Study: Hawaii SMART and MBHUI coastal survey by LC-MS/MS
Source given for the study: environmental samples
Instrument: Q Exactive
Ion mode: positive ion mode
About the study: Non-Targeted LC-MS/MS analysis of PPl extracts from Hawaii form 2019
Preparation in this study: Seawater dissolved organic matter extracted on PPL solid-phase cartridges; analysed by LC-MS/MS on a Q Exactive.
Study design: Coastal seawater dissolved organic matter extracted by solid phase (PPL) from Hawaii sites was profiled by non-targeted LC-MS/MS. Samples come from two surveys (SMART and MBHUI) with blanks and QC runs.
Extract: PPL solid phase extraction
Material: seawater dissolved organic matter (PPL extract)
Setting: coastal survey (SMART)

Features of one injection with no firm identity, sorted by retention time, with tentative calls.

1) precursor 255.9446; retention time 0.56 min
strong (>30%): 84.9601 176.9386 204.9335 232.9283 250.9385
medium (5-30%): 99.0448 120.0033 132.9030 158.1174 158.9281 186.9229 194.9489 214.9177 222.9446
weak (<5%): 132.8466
Likely inorganic or metal-containing ion. Estimated probability 0.80.

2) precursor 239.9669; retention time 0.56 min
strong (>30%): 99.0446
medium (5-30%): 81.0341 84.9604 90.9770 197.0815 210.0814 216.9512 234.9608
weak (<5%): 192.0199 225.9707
Likely inorganic or metal-containing ion. A better scan would help confirm this. Estimated probability 0.78.

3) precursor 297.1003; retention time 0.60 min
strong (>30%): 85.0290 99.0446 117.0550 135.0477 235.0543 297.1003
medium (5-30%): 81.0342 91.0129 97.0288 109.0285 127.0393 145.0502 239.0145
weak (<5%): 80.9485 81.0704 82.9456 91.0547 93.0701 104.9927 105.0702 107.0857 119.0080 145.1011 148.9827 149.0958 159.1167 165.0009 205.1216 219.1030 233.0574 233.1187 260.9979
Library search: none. Formula candidates: C11H21O7S+ (68% of fragment height). If right, neutral C11H20O7S, [M+H]+. Under C11H21O7S+: peaks explained: 145.0502 C6H9O4+, 135.0477 C5H11O2S+, 127.0393 C6H7O3+, 117.0550 C5H9O3+, 109.0285 C6H5O2+, 99.0446 C5H7O2+, 97.0288 C5H5O2+, 85.0290 C4H5O2+, 81.0342 C5H5O+. Precursor loses C6H10O5 to 135.0477.

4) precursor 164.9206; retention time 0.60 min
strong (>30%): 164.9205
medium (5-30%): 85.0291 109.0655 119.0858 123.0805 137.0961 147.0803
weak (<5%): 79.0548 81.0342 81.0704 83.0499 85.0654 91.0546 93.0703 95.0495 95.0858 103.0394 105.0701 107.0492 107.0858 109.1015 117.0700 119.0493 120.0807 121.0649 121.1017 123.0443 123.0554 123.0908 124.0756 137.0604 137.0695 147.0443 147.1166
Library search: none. Formula: undetermined.

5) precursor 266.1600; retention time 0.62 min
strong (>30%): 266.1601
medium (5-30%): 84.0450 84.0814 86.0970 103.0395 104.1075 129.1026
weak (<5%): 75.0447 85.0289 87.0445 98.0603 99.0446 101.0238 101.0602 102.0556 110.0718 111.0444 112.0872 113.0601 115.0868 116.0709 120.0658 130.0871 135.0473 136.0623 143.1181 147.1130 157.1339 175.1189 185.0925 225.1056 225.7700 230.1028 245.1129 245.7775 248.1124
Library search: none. Formula candidates: C11H24NO6+ (62% of fragment height). Under C11H24NO6+: fragments: 113.0601 C6H9O2+, 111.0444 C6H7O2+, 103.0395 C4H7O3+, 101.0602 C5H9O2+, 101.0238 C4H5O3+, 99.0446 C5H7O2+, 87.0445 C4H7O2+, 85.0289 C4H5O2+, 75.0447 C3H7O2+. Precursor loses C6H10O5 to 104.1075, C6H12O6 to 86.0970.

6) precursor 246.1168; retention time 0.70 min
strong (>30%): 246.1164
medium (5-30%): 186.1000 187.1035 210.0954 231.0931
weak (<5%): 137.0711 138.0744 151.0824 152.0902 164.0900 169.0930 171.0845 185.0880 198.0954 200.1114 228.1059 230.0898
Best ion formula, uncertain: C10H17N2O5+. What was isolated is the M+1 isotope of that ion.

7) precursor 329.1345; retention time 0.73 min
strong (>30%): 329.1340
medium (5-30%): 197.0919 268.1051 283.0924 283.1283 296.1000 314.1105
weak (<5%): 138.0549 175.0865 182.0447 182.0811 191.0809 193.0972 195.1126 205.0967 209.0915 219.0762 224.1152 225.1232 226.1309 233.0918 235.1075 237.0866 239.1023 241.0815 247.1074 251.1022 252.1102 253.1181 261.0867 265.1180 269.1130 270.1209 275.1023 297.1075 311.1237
Composition C14H21N2O7+; not identified further. Class: Carboxylic acids and derivatives. Estimated probability 0.99.
Peak formulas, by exact mass: 329.1340 C14H21N2O7+ (precursor); 311.1237 C14H19N2O6+ loss of H2O; 283.0924 C12H15N2O6+ loss of C2H6O; 270.1209 C12H18N2O5+•; 269.1130 C12H17N2O5+ loss of C2H4O2; 268.1051 C12H16N2O5+•; 265.1180 C13H17N2O4+ loss of CH2O2 + H2O; 261.0867 C13H13N2O4+ loss of CH8O3; 253.1181 C12H17N2O4+ loss of C2H4O3; 252.1102 C12H16N2O4+•; 247.1074 C13H15N2O3+ loss of CH6O4; 239.1023 C11H15N2O4+ loss of C3H6O3; 237.0866 C11H13N2O4+ loss of C3H8O3; 235.1075 C12H15N2O3+ loss of C2H6O4; 233.0918 C12H13N2O3+ loss of C2H8O4; 226.1309 C11H18N2O3+•; 225.1232 C11H17N2O3+; 224.1152 C11H16N2O3+•; 219.0762 C11H11N2O3+; 205.0967 C11H13N2O2+; 197.0919 C9H13N2O3+; 195.1126 C10H15N2O2+; 193.0972 C10H13N2O2+; 182.0811 C9H12NO3+; 182.0447 C8H8NO4+; 175.0865 C10H11N2O+; 138.0549 C7H8NO2+

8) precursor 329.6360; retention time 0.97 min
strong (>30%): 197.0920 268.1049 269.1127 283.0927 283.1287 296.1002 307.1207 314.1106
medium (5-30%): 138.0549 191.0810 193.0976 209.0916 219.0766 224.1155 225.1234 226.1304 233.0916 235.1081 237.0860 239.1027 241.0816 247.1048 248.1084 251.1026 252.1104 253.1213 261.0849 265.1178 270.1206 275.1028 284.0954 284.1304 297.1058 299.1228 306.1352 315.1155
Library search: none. Formula: undetermined.

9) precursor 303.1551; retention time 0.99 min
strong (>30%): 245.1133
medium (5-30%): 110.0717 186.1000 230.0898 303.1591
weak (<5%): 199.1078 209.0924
Best ion formula, uncertain: C13H23N2O6+. Estimated probability 0.60.
Peak formulas, by exact mass: 303.1591 C13H23N2O6+ (precursor); 245.1133 C10H17N2O5+ loss of C3H6O; 230.0898 C9H14N2O5+•
Chance of each structure for C13H22N2O6 [M+H]+: Palythinol, COC1=C(NCC(=O)O)CC(O)(CO)CC1=NC(C)CO: 0.45; none of these: 0.55

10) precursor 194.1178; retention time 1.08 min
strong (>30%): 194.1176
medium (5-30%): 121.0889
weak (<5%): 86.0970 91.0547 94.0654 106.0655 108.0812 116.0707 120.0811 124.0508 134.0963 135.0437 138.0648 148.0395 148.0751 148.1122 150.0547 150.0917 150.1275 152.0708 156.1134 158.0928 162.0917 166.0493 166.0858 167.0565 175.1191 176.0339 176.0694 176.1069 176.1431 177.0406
Likely formula C11H15NO2 ([M+H]+, ion C11H16NO2+). Estimated probability 0.80.
Peak formulas, by exact mass: 194.1176 C11H16NO2+ (precursor); 176.1069 C11H14NO+ loss of H2O; 166.0858 C9H12NO2+ loss of C2H4; 162.0917 C10H12NO+ loss of CH4O; 152.0708 C8H10NO2+ loss of C3H6; 150.1275 C10H16N+ loss of CO2; 150.0917 C9H12NO+ loss of C2H4O; 150.0547 C8H8NO2+ loss of C3H8; 148.1122 C10H14N+ loss of CH2O2; 148.0751 C9H10NO+ loss of C2H6O; 135.0437 C8H7O2+ loss of C3H9N; 134.0963 C9H12N+ loss of C2H4O2; 121.0889 C8H11N+•; 120.0811 C8H10N+ loss of C3H6O2; 116.0707 C5H10NO2+ loss of C6H6; 108.0812 C7H10N+ loss of C4H6O2; 106.0655 C7H8N+ loss of C4H8O2; 94.0654 C6H8N+; 91.0547 C7H7+; 86.0970 C5H12N+

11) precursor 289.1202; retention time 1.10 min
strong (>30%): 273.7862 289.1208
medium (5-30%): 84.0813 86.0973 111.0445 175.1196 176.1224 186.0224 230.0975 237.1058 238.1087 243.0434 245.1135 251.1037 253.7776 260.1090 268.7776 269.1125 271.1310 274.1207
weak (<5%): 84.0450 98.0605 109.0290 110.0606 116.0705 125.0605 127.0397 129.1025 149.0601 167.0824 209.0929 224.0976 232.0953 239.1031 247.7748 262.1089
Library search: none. Formula: undetermined. Small ions: 167.0824 C8H11N2O2+, 129.1025 C6H13N2O+, 127.0397 C6H7O3+, 116.0705 C5H10NO2+, 111.0445 C6H7O2+, 110.0606 C6H8NO+, 109.0290 C6H5O2+, 98.0605 C5H8NO+, 84.0813 C5H10N+, 84.0450 C4H6NO+.

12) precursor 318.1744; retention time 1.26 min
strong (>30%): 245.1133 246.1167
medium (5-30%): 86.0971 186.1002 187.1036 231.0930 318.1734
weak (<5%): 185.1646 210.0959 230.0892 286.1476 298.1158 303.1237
Best ion formula, uncertain: C14H25N2O6+. What was isolated is the M+1 isotope of that ion.

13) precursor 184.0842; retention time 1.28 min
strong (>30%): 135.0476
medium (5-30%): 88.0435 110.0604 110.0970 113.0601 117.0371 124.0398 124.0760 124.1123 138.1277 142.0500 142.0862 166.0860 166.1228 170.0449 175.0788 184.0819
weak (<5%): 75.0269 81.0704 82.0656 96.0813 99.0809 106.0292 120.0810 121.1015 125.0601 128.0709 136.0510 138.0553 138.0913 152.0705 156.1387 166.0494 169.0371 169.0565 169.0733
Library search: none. Formula: undetermined. Small ions: 142.0862 C7H12NO2+, 142.0500 C6H8NO3+, 124.0760 C7H10NO+, 124.0398 C6H6NO2+, 113.0601 C6H9O2+, 110.0970 C7H12N+, 110.0604 C6H8NO+.

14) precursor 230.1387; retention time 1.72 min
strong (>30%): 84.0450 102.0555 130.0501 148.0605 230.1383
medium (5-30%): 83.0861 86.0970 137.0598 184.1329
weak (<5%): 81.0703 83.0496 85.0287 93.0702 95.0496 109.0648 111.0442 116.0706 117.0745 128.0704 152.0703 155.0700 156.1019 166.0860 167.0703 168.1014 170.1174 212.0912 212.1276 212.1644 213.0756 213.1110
Likely 2-(cyclohexylamino)pentanedioic acid, O=C(O)CCC(NC1CCCCC1)C(=O)O (C11H19NO4, [M+H]+). Class: Carboxylic acids and derivatives. Estimated probability 0.73.
Peak formulas, by exact mass: 230.1383 C11H20NO4+ (precursor); 184.1329 C10H18NO2+ loss of CH2O2; 170.1174 C9H16NO2+ (piece *CC(NC1CCCCC1)C(=O)O); 155.0700 C8H11O3+ loss of C3H9NO; 148.0605 C5H10NO4+ (piece *NC(CCC(=O)O)C(=O)O); 137.0598 C8H9O2+ loss of C3H11NO2; 130.0501 C5H8NO3+; 102.0555 C4H8NO2+; 86.0970 C5H12N+; 84.0450 C4H6NO+; 83.0861 C6H11+ (piece *C1CCCCC1); 81.0703 C6H9+
Chance of each structure for C11H19NO4 [M+H]+: 2-(cyclohexylamino)pentanedioic acid, O=C(O)CCC(NC1CCCCC1)C(=O)O: 0.73; none of these: 0.27

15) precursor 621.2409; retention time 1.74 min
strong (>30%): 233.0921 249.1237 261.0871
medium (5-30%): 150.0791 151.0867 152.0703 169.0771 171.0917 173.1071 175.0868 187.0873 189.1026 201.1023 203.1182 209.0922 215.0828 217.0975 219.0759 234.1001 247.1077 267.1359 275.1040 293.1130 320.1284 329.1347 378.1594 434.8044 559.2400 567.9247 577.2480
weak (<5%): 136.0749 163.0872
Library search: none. Formula: undetermined. Small ions: 171.0917 C11H11N2+, 151.0867 C8H11N2O+.

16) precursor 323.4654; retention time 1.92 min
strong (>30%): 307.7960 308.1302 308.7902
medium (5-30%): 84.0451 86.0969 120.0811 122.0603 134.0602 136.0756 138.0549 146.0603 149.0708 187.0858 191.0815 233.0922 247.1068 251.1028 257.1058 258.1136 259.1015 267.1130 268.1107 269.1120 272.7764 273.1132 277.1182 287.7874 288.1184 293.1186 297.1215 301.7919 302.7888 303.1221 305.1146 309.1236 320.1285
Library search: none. Formula: undetermined. Small ions: 122.0603 C7H8NO+, 120.0811 C8H10N+, 86.0969 C5H12N+, 84.0451 C4H6NO+.
